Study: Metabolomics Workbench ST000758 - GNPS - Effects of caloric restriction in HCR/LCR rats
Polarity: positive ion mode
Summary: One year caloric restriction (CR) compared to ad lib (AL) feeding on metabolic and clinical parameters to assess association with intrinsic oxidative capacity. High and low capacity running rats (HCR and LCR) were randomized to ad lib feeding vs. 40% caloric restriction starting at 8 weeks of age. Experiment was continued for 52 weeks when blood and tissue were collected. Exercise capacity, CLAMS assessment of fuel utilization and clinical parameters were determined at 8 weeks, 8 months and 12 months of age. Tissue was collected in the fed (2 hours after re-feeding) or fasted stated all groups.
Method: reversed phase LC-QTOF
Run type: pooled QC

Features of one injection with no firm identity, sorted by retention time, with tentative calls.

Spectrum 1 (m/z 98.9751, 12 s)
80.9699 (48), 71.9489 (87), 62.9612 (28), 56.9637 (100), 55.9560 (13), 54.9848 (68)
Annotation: Likely inorganic or metal-containing ion.

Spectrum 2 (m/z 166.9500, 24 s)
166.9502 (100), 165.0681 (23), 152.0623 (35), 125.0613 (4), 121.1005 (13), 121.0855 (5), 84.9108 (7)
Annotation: Unassigned.

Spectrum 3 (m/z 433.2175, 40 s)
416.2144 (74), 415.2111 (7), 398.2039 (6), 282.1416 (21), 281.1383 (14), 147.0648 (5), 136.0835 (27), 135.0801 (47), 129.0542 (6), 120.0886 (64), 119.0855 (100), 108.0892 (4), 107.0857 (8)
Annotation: Fragments with one fitting formula: 119.0855 C9H11+, 107.0857 C8H11+.

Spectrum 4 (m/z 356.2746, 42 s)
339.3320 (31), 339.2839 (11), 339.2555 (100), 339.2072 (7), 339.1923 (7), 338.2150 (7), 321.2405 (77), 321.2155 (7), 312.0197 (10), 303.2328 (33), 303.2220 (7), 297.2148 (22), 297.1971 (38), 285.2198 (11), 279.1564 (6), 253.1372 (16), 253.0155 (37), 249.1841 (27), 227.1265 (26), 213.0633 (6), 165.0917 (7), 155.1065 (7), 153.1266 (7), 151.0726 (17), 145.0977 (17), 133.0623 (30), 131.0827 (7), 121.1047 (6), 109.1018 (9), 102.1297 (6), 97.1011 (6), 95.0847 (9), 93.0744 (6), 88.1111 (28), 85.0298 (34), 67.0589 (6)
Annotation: Fragments with one fitting formula: 109.1018 C8H13+, 97.1011 C7H13+.

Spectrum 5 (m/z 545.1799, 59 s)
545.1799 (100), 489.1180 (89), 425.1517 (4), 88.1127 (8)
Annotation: Neutral losses: C4H8 to 489.1180. Fragments with one fitting formula: 88.1127 C5H14N+.

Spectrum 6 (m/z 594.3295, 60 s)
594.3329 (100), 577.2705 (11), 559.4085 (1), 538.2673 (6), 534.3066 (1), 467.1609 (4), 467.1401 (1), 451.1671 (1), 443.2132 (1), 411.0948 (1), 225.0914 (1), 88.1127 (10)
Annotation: Neutral losses: C4H8 to 538.2673. Fragments with one fitting formula: 88.1127 C5H14N+.

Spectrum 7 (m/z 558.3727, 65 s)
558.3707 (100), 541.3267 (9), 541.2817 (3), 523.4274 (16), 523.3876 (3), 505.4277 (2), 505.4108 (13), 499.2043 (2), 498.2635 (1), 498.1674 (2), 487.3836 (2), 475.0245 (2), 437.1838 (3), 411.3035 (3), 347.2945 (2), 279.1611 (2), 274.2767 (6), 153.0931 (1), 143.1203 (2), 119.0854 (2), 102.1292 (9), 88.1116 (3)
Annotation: Fragments with one fitting formula: 119.0854 C9H11+, 88.1116 C5H14N+.

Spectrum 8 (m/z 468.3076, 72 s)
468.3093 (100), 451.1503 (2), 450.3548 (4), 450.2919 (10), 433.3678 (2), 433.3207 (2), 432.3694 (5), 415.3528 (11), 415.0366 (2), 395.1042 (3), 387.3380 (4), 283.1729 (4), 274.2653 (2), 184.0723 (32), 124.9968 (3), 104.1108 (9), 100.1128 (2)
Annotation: The ion is C22H47NO7P+. A better scan would help confirm this.

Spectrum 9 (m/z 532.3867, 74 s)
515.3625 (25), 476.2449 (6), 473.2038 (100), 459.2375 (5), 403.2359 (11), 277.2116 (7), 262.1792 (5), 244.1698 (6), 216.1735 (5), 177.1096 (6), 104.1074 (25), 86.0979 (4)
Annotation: Ion formula probably C28H54NO8+. A better scan would help confirm this.

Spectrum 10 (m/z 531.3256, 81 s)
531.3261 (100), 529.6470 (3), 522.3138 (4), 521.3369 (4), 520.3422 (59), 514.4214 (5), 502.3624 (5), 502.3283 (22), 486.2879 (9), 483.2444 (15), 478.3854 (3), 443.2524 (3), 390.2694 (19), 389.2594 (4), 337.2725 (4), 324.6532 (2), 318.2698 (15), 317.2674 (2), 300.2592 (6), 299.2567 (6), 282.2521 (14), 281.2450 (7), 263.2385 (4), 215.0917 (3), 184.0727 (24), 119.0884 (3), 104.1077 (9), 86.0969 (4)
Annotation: Fragments with one fitting formula: 104.1077 C5H14NO+, 86.0969 C5H12N+. Commonly read as 104.1077 (choline), though other structures fit.

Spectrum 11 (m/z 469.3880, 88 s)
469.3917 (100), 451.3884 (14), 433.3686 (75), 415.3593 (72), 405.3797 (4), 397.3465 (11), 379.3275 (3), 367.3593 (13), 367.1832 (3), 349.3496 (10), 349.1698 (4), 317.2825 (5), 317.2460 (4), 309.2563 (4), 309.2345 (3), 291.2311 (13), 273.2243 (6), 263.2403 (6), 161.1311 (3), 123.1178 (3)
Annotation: Neutral losses: 2 H2O to 433.3686. Candidate ion formulas, none certain: C28H53O5+ (46% of fragment height). The first would be C28H52O5 as [M+H]+. Under C28H53O5+: fragment formulas: 433.3686 C28H49O3+, 415.3593 C28H47O2+, 397.3465 C28H45O+, 367.3593 C24H47O2+, 123.1178 C9H15+.

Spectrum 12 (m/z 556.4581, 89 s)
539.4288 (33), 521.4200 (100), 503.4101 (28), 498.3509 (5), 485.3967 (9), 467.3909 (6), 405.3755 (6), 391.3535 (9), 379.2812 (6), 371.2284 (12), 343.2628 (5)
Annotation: Ion formula probably C32H62NO6+.
Candidates for C32H58O6 [M+NH4]+, with the chance of each: 0.34 13,20-dioxodotriacontanedioic acid, O=C(O)CCCCCCCCCCCC(=O)CCCCCCC(=O)CCCCCCCCCCCC(=O)O; 0.66 not listed
Annotated peaks: 467.3909 = C32H51O2+ loss of H11NO4; 503.4101 = C32H55O4+ loss of 2 H2O + NH3; 521.4200 = C32H57O5+ loss of H2O + NH3; 539.4288 = C32H59O6+ loss of NH3

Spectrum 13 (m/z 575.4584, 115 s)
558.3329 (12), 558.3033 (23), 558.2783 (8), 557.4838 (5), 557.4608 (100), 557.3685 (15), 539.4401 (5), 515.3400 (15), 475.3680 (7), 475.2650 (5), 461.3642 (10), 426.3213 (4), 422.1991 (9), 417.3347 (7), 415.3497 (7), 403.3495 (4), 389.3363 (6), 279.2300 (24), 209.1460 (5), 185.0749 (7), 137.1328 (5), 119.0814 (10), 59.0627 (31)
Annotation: Fragments with one fitting formula: 137.1328 C10H17+, 119.0814 C4H11N2O2+.

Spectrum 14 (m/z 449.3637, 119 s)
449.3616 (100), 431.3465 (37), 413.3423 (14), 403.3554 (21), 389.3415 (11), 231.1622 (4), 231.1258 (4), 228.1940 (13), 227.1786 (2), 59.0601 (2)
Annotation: Ion formula probably C28H49O4+. This ion alone may not settle the call.

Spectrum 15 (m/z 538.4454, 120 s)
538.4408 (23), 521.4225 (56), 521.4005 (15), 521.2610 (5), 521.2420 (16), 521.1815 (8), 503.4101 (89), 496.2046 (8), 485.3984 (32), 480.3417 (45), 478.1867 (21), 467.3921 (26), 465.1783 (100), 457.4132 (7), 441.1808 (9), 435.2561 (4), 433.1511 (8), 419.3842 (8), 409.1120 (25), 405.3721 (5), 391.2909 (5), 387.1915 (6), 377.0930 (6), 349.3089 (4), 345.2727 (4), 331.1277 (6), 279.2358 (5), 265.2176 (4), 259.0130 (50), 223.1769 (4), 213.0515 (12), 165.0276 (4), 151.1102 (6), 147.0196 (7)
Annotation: Likely formula C32H56O5 ([M+NH4]+, ion C32H60NO5+). Much of the strong signal is not assigned to this ion.

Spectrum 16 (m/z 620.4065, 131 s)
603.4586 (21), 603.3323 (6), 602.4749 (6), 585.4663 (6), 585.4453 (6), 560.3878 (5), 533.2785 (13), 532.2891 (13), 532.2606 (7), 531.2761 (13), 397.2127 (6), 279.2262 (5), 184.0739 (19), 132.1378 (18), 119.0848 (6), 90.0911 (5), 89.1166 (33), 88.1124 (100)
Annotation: Fragments with one fitting formula: 132.1378 C7H18NO+, 88.1124 C5H14N+.
